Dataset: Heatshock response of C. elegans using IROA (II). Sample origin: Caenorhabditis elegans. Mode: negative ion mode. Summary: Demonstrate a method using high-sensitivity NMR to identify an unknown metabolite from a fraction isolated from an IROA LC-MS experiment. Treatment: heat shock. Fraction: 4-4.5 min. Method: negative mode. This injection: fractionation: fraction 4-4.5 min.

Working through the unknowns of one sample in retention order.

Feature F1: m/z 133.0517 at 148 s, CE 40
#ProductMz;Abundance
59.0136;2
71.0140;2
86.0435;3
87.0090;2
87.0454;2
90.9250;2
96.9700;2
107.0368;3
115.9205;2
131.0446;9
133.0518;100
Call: Unassigned. The spectrum may be mixed.

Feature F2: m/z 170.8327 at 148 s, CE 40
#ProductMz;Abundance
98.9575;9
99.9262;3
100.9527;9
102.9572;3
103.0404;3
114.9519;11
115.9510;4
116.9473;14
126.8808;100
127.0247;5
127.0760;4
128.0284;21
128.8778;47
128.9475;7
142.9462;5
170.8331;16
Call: Likely inorganic or metal-containing ion. (p = 0.80) The spectrum may be mixed.

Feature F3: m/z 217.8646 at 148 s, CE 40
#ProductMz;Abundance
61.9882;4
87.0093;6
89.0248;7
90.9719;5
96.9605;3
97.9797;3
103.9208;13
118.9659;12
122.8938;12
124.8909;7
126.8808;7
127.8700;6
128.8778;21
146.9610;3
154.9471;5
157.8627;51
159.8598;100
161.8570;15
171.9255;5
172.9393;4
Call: Likely inorganic or metal-containing ion. (p = 0.80)

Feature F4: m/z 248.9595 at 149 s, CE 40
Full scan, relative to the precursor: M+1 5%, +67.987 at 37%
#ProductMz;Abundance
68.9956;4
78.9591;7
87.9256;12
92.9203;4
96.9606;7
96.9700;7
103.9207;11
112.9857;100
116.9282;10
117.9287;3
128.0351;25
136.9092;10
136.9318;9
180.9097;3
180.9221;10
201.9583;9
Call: Likely inorganic or metal-containing ion. (p = 0.65)

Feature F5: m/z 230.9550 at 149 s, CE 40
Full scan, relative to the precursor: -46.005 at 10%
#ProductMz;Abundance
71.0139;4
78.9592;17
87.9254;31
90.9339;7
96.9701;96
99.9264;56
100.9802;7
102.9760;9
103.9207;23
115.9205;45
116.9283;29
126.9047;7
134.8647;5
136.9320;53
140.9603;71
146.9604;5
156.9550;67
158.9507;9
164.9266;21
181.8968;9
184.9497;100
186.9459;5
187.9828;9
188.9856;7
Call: Likely inorganic or metal-containing ion. (p = 0.80)

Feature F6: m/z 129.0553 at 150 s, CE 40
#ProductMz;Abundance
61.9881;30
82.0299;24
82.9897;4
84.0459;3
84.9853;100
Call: The ion is C6H9O3-. The spectrum may be mixed.

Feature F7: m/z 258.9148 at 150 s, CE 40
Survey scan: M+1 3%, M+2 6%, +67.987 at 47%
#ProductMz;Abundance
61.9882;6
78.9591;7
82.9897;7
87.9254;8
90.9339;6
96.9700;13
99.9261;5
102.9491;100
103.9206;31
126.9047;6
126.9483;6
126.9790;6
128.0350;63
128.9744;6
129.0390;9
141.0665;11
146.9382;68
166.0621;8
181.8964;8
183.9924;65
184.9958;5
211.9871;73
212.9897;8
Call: Likely inorganic or metal-containing ion. (p = 0.65)

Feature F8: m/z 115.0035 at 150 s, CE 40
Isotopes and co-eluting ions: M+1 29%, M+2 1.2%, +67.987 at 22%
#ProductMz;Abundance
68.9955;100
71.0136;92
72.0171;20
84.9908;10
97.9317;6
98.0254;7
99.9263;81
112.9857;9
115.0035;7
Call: Mass differences fit CO2 to 71.0136.

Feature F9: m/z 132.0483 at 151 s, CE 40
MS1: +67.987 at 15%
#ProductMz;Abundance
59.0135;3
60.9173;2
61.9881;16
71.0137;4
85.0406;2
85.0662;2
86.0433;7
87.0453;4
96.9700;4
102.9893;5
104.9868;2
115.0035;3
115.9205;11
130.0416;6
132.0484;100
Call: Mass differences fit CH2O2 to 86.0433.

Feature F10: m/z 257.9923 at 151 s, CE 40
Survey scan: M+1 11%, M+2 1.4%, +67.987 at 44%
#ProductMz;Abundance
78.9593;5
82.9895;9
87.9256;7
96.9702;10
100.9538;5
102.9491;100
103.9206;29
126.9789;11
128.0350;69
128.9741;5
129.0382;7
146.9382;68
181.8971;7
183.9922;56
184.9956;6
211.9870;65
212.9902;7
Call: Likely inorganic or metal-containing ion. (p = 0.80)

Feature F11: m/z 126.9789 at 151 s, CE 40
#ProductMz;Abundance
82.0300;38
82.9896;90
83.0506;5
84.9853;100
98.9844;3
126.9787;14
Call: Mass differences fit CO2 to 82.9896. The spectrum may be mixed.

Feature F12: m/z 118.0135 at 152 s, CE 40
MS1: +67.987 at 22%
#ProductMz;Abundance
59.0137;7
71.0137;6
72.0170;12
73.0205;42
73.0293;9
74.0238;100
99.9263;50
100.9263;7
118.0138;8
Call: Mass differences fit CO2 to 74.0238.

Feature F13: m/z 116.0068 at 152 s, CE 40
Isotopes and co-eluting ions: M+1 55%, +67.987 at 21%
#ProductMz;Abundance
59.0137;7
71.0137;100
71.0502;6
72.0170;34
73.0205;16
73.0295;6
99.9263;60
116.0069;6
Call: The ion is C4H3O4-. The selected precursor is its M+1 isotope peak.

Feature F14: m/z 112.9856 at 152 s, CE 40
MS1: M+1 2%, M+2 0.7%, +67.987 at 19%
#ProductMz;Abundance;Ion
68.9955;100;CF3- (loss of CO2)
71.0139;12;
84.9908;11;CF3O- (loss of CO)
112.9857;8;precursor
Call: [M-H]- of C2HF3O2, probably Trifluoroacetic acid, O=C(O)C(F)(F)F. (p = 0.80).
Ranked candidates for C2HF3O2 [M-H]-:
- 0.80 Trifluoroacetic acid, O=C(O)C(F)(F)F
- 0.20 other

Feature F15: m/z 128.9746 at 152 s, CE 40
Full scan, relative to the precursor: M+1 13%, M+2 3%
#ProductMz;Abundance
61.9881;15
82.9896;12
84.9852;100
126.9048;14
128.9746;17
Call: Ranked ion formulas (unconfirmed): C5H2ClO2- 0.35. Mass differences fit CO2 to 84.9852.

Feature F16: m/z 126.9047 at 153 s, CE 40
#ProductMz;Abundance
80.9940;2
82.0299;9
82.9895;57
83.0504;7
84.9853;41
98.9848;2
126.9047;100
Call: No annotation. The spectrum may be mixed.

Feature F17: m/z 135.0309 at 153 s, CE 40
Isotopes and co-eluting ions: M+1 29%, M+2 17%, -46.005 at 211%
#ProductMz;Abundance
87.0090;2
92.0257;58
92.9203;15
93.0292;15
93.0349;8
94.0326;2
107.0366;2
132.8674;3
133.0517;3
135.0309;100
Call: Mass differences fit HNCO to 92.0257.

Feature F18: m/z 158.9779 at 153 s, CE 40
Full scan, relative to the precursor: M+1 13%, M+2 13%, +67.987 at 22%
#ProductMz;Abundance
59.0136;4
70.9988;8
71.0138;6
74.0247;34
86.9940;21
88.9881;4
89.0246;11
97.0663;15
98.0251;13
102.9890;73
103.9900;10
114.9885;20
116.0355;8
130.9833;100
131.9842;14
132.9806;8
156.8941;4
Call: Mass differences fit CO to 130.9833, CO2 to 114.9885.

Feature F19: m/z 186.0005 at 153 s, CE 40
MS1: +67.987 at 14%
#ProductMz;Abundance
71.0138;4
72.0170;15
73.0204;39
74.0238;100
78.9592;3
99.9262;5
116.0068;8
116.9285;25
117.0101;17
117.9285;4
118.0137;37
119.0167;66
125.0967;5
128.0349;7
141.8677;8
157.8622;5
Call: Unknown.
